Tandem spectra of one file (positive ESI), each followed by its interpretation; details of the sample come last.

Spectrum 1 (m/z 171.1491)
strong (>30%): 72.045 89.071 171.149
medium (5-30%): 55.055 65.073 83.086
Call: Low-mass fragments fit 89.071 C3H9N2O+, 83.086 C6H11+, 72.045 C3H6NO+, 55.055 C4H7+. It comes off at 45 s.

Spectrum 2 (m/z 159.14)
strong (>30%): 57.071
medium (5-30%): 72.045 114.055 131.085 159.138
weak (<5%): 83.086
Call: Low-mass fragments fit 57.071 C4H9+. It comes off at 46 s.

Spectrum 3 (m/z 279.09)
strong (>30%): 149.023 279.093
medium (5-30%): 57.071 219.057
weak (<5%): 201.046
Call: Low-mass fragments fit 57.071 C4H9+. It comes off at 46 s.

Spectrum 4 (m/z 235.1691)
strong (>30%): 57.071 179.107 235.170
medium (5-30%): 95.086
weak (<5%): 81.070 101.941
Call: Low-mass fragments fit 95.086 C7H11+, 81.070 C6H9+, 57.071 C4H9+. It comes off at 47 s.

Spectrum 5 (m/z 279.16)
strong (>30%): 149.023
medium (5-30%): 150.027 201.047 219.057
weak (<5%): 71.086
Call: Not annotated. It comes off at 47 s.

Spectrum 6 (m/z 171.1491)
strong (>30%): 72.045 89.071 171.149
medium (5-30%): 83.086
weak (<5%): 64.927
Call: Low-mass fragments fit 89.071 C3H9N2O+, 83.086 C6H11+, 72.045 C3H6NO+. It comes off at 49 s.

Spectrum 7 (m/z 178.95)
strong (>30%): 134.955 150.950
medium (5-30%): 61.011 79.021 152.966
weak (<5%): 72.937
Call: Reads as inorganic or metal-containing ion. It comes off at 50 s.

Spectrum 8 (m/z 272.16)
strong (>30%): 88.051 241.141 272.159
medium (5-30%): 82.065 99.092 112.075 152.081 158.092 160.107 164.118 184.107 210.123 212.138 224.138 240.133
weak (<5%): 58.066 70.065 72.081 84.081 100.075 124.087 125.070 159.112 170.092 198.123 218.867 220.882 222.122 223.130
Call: Low-mass fragments fit 99.092 C5H11N2+, 84.081 C5H10N+, 82.065 C5H8N+, 70.065 C4H8N+, 58.066 C3H8N+. It comes off at 50 s.

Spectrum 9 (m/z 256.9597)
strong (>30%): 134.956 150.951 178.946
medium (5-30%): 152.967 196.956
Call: Reads as inorganic or metal-containing ion. It comes off at 51 s.

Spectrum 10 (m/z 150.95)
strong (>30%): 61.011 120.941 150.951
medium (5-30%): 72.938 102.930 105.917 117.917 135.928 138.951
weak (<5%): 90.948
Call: Reads as inorganic or metal-containing ion. It comes off at 51 s.

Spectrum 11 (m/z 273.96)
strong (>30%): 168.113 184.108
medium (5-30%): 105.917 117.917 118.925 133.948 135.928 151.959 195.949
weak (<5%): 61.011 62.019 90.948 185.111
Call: Reads as inorganic or metal-containing ion. It comes off at 52 s.

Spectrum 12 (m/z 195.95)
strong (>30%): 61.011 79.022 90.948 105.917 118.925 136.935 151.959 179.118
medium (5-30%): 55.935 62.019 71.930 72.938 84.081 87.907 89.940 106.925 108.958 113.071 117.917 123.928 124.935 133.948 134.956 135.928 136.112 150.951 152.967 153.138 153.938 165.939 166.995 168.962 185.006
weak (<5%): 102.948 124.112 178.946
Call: Reads as inorganic or metal-containing ion. It comes off at 52 s.

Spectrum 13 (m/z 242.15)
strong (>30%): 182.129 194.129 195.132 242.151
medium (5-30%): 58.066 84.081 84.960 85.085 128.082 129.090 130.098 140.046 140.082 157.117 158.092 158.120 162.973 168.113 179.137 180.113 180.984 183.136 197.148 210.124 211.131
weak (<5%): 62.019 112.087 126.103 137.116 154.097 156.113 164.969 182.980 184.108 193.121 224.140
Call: Low-mass fragments fit 140.082 C6H10N3O+, 130.098 C5H12N3O+, 128.082 C5H10N3O+, 84.081 C5H10N+, 58.066 C3H8N+. Commonly read as 84.081 (lysine or pipecolate immonium), though other structures fit. It comes off at 54 s.

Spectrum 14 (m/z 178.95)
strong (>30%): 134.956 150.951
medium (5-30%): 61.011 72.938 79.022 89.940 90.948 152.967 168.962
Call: Reads as inorganic or metal-containing ion. It comes off at 54 s.

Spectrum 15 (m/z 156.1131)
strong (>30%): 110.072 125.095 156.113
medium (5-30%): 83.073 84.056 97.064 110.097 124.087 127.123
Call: Low-mass fragments fit 124.087 C6H10N3+, 110.097 C7H12N+, 110.072 C5H8N3+. Commonly read as 110.072 (histidine immonium), though other structures fit. It comes off at 54 s.

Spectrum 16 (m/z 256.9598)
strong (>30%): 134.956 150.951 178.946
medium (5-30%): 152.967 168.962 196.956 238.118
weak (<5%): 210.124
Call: Reads as inorganic or metal-containing ion. It comes off at 54 s.

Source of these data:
Species: Euphorbiaceae
Instrument: Q-Exactive Plus
Preparation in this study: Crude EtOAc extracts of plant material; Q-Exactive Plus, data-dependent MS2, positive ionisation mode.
Material: plant crude extract
Method: Q-Exactive Plus, ddMS2, positive mode
Setting: New Caledonia
Extract: ethyl acetate
Study: New Caledonian Euphorbiaceae part1
MassIVE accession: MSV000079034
